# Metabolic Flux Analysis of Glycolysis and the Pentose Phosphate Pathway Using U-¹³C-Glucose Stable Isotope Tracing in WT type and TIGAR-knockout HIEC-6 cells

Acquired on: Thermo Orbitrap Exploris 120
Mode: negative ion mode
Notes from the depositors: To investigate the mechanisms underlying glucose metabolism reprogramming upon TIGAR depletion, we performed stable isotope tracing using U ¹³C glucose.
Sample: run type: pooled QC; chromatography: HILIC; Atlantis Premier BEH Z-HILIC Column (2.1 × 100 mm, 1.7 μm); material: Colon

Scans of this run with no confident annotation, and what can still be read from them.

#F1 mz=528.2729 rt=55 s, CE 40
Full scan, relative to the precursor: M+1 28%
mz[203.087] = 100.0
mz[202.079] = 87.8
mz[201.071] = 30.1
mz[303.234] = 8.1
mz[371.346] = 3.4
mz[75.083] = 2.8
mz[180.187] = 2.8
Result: Best ion formula, uncertain: C26H43NO8P-.
Structure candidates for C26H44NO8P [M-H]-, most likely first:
  0.13 CCCCCC=CCC=CCC=CCC=CCCCC(=O)OC(COC=O)COP(=O)(O)OCCN (in silico)
  0.03 CCCCCC=CCC=CCC=CCC=CCCCC(=O)OCC(COP(=O)(O)OCCN)OC=O (in silico)
  0.84 something else
Peak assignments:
  m/z 303.234 C20H31O2-

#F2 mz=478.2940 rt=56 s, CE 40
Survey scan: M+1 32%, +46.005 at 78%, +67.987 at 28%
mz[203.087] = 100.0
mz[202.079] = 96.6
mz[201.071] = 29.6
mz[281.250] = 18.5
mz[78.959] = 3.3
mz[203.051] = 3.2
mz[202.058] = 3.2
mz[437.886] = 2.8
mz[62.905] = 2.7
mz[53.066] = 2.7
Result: Best ion formula, uncertain: C23H45NO7P-.
Peak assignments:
  m/z 281.250 C18H33O2-

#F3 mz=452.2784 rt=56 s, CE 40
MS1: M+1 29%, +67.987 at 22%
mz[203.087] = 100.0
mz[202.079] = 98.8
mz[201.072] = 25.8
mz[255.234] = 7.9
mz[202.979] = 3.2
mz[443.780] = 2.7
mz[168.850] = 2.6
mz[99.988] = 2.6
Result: C21H43NO7P-; most likely C21H44NO7P as [M-H]-. No structure assigned.

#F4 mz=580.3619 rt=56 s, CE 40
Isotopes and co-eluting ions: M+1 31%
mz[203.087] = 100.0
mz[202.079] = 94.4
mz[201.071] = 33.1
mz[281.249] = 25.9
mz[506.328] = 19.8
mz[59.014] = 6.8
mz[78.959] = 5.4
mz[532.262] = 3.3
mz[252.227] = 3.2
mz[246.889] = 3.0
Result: A weak lead: LPC 18:1, C26H52NO7P, [M+CH3COO]-.
Peak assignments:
  m/z 59.014 C2H3O2-
  m/z 78.959 O3P-
  m/z 281.249 C18H33O2-

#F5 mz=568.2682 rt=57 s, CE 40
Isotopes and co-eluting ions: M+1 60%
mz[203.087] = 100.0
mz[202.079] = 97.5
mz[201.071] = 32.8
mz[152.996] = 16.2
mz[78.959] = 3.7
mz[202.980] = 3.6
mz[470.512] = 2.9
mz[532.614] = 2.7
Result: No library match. Candidate ion formulas, none certain: C28H43NO9P-, score 0.77. Top candidate: [M-H]- of C28H44NO9P.

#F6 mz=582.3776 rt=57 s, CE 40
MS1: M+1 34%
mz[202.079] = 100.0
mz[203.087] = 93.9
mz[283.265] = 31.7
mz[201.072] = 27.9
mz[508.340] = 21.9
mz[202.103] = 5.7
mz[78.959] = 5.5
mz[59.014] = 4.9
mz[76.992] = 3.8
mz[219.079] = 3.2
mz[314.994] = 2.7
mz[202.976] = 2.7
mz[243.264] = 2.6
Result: Probably LPC 18:0, C26H54NO7P, as [M+CH3COO]-.
Peak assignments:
  m/z 59.014 C2H3O2-
  m/z 78.959 O3P-
  m/z 283.265 C18H35O2-
  m/z 508.340 C25H51NO7P- loss of C3H6O2

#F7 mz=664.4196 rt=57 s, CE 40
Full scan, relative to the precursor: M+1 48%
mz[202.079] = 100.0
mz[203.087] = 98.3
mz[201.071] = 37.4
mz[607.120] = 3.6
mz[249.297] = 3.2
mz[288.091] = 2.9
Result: A weak lead: PC 25:1;O2, C33H64NO10P, [M-H]-.

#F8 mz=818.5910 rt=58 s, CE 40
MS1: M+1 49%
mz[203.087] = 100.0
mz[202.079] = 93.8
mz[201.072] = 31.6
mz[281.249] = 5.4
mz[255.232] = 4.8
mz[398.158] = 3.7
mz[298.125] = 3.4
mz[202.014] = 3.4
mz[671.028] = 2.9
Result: Best ion formula, uncertain: C44H85NO10P-.
Peak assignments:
  m/z 281.249 C18H33O2-

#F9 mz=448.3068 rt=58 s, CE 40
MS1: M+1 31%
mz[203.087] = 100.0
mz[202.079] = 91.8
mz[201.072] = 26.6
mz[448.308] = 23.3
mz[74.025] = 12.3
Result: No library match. Candidate ion formulas, none certain: C26H42NO5-, score 0.86. Top candidate: [M-H]- of C26H43NO5. Fragments with one fitting formula: 74.025 C2H4NO2-.

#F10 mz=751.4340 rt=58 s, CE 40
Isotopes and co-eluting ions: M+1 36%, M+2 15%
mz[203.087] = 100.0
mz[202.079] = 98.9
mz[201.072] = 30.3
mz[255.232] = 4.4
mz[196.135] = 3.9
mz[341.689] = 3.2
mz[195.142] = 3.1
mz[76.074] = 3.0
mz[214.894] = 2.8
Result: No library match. No confident formula.

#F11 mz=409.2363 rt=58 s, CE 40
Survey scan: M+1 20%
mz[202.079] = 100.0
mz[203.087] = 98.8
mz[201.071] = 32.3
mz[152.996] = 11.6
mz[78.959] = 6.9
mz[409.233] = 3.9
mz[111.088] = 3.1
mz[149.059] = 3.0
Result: Composition C19H38O7P-; not identified further.

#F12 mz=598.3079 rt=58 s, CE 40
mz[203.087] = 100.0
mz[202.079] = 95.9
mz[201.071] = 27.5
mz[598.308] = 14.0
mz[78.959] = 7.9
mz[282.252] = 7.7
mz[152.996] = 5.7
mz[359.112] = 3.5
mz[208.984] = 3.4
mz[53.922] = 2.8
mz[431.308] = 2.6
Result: Probably LPI 18:1, C27H51O12P, as [M-H]-. The selected precursor is its M+1 isotope peak.

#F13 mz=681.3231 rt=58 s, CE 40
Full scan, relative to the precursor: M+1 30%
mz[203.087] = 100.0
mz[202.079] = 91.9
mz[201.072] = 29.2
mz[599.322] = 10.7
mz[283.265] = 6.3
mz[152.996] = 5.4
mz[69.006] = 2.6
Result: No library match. Candidate ion formulas, none certain: C40H48F3O4S-, score 0.12.

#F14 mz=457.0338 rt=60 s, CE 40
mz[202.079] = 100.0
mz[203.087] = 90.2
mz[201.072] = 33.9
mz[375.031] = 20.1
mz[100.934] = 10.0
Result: Probably not a sample metabolite as such: copper adduct ion, CuC16H23O9Cl-. The spectrum may be mixed.

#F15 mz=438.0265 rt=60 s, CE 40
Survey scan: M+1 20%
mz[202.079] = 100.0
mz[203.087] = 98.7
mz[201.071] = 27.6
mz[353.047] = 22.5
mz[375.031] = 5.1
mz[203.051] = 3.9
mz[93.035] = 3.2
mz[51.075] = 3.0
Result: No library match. Candidate ion formulas, none certain: C14H17NO11PS-, score 0.09.
